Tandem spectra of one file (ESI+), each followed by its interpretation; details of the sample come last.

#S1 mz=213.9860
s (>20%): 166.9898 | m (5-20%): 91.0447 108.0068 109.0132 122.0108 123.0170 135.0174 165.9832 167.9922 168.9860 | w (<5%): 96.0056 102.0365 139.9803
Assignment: Neutral losses: CH4S to 165.9832. Tentative formulas, best first: C4H8NO5S2+, score 0.13. tR 273 s.

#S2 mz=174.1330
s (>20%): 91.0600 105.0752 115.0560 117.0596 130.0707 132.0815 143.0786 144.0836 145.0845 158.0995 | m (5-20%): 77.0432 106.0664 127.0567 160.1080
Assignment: No confident match or formula. tR 273 s.

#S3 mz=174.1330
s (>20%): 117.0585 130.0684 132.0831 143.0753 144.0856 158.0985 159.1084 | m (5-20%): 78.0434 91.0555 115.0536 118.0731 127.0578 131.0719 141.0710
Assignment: No annotation. tR 274 s.

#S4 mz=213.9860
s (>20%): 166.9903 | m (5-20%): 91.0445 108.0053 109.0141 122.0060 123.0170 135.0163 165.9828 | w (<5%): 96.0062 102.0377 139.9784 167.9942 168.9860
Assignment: Tentative formulas, best first: C4H8NO5S2+, score 0.08. tR 274 s.

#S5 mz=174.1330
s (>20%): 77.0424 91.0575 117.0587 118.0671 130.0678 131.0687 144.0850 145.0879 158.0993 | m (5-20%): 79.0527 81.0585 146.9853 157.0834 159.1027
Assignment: No confident match or formula. tR 274 s.

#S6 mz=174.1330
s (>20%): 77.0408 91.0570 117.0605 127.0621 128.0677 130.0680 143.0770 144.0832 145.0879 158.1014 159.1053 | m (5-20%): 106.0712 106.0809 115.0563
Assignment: Ion formula probably C9H20NS+. This spectrum alone may not be enough to confirm it. tR 275 s.

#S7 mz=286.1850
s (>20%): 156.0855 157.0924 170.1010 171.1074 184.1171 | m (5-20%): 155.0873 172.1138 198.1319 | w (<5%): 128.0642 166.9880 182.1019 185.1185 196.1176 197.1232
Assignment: Unknown. tR 277 s.

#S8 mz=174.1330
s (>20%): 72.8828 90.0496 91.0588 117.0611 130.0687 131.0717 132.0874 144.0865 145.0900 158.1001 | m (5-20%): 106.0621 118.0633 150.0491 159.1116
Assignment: Not annotated. tR 279 s.

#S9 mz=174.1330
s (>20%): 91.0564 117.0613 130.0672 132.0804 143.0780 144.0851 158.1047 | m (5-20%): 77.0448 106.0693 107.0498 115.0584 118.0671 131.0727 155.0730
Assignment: Neutral losses: C3H9N to 115.0584, C5H8 to 106.0693. tR 280 s.

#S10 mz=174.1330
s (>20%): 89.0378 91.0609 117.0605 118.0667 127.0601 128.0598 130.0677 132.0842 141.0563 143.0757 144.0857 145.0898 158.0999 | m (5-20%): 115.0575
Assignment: No confident match or formula. tR 281 s.

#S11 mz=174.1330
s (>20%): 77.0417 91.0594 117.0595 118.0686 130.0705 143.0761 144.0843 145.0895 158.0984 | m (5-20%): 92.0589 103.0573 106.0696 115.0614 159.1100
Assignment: Neutral losses: C4H8 to 118.0686, C5H8 to 106.0696. tR 281 s.

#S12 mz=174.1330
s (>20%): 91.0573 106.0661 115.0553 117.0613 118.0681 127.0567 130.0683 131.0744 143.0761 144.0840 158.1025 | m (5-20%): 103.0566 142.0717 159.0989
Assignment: Unassigned. tR 282 s.

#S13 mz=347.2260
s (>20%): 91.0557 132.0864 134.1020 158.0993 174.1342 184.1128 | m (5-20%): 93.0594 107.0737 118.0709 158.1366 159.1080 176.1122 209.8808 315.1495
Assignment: Ion formula probably C22H27N4+. A better scan would help confirm this. Much of the strong signal is not assigned to this ion. tR 283 s.

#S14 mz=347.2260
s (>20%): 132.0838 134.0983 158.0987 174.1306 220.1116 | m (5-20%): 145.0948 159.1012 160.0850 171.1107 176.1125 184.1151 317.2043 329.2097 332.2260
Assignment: Ion formula probably C22H27N4+. A better scan would help confirm this. Much of the strong signal is not assigned to this ion. tR 284 s.

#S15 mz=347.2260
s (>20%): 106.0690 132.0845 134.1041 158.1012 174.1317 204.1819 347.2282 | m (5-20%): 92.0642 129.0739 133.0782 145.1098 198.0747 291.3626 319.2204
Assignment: Ion formula probably C22H27N4+. A better scan would help confirm this. Much of the strong signal is not assigned to this ion. tR 285 s.

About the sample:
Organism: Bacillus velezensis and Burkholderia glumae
Instrument: Xevo G2 Q-Tof
Preparation in this study: Extracts from agar cultures analysed by LC-MS on a Xevo G2 Q-Tof, centroid data; three injections per sample.
Setting: co-culture zone, B. velezensis side
Treatment: co-culture with B. glumae
Study: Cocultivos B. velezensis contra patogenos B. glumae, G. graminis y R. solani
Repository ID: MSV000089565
